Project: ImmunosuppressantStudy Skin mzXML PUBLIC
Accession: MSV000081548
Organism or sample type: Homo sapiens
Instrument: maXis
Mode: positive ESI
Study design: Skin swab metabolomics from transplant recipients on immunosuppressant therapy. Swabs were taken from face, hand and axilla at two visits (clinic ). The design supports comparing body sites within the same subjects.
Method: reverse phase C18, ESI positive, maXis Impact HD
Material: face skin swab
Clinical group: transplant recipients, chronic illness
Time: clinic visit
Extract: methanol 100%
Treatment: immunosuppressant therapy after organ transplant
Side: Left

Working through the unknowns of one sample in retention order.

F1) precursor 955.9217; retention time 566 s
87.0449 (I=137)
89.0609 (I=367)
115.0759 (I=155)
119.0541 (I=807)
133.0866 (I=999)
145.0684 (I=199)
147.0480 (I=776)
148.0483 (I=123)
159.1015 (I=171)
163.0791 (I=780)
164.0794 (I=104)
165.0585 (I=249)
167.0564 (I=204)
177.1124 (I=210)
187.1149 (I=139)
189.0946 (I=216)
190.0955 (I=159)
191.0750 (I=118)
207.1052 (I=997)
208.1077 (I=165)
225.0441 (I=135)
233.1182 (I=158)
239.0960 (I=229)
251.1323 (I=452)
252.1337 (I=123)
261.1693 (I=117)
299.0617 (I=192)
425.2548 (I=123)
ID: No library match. No formula scored well. By mass alone: 133.0866 C6H13O3+, 115.0759 C6H11O2+, 87.0449 C4H7O2+. Commonly read as 133.0866 (polyethylene glycol unit), though other structures fit.

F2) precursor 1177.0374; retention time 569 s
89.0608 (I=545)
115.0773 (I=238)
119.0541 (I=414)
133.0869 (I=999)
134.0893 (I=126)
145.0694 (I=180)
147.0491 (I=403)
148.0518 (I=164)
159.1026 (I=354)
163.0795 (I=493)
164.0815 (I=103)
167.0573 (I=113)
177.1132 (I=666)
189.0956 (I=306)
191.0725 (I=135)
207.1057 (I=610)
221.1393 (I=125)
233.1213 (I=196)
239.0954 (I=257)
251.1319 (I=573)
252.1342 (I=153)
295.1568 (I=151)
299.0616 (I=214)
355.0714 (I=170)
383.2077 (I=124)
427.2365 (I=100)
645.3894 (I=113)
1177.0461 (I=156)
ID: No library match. No formula scored well. By mass alone: 159.1026 C8H15O3+, 133.0869 C6H13O3+, 89.0608 C4H9O2+. Commonly read as 133.0869 (polyethylene glycol unit), 89.0608 (polyethylene glycol unit), though other structures fit.

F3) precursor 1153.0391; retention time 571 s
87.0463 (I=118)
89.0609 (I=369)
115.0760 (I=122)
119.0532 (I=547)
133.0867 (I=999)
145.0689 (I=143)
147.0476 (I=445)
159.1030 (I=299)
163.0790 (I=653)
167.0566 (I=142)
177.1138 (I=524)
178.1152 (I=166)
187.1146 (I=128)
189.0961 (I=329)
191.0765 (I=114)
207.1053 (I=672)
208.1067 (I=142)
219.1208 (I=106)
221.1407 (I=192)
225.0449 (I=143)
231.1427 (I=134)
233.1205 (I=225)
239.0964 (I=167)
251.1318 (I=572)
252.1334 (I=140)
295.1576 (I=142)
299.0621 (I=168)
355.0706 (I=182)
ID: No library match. No formula scored well. By mass alone: 133.0867 C6H13O3+, 115.0760 C6H11O2+. Commonly read as 133.0867 (polyethylene glycol unit), though other structures fit.
